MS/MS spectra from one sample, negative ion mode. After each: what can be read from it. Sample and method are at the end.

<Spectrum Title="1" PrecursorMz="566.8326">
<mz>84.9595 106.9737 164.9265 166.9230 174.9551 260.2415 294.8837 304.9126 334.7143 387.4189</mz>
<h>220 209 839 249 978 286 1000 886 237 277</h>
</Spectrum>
Likely inorganic or metal-containing ion. (p = 0.80). RT = 899 s CE 35.

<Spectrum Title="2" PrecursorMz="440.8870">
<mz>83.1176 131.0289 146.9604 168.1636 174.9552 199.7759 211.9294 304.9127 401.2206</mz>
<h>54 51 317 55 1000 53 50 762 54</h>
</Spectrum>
Likely inorganic or metal-containing ion. A better scan would help confirm this. (p = 0.77). RT = 899 s CE 35.

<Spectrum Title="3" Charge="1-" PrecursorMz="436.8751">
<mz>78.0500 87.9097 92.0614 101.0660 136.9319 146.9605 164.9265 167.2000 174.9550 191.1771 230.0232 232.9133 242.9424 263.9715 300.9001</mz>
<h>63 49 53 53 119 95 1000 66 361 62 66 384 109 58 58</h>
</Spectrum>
Likely inorganic or metal-containing ion. (p = 0.80). RT = 900 s CE 35.

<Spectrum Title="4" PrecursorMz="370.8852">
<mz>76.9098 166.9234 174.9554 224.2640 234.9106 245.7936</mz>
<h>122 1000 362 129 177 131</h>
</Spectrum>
Likely inorganic or metal-containing ion. A better scan would help confirm this. (p = 0.78) The spectrum may be mixed. RT = 900 s CE 35.

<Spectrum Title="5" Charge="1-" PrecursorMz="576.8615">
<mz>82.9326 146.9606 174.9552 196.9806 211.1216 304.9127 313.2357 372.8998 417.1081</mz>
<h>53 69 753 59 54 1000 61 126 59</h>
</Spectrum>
Likely inorganic or metal-containing ion. (p = 0.80). RT = 898 s CE 35.

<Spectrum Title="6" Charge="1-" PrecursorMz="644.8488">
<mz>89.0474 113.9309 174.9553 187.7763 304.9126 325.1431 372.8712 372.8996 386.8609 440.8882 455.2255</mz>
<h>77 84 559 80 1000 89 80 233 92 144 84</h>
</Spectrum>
Likely inorganic or metal-containing ion. (p = 0.80). RT = 899 s CE 35.

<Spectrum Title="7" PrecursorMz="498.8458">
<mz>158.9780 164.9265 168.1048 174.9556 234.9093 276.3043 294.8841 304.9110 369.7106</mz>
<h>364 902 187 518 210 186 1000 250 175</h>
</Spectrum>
Likely inorganic or metal-containing ion. (p = 0.80). RT = 900 s CE 35.

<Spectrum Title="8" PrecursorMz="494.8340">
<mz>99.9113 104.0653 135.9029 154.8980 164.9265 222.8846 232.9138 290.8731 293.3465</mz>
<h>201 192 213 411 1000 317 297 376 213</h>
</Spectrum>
Likely inorganic or metal-containing ion. (p = 0.80) The spectrum may be mixed. RT = 899 s CE 35.

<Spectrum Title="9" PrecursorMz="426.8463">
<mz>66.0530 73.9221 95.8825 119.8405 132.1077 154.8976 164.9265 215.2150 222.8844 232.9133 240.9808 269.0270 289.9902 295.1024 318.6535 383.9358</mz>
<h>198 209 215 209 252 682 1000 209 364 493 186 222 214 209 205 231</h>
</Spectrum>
Likely inorganic or metal-containing ion. (p = 0.65). RT = 900 s CE 35.

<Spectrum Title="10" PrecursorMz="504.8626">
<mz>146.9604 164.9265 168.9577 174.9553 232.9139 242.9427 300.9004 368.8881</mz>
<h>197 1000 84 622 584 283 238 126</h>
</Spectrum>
Likely inorganic or metal-containing ion. (p = 0.80). RT = 899 s CE 35.

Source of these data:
Organism or sample type: Homo sapiens
Instrument: Obitrap ID-X Tribrid
Sample metadata: material: tibial bone; method: HILIC, negative ESI, metabolomics; decomposition stage: Skeletonised; time: 790 days post-mortem; clinical group: deceased body donor
Title: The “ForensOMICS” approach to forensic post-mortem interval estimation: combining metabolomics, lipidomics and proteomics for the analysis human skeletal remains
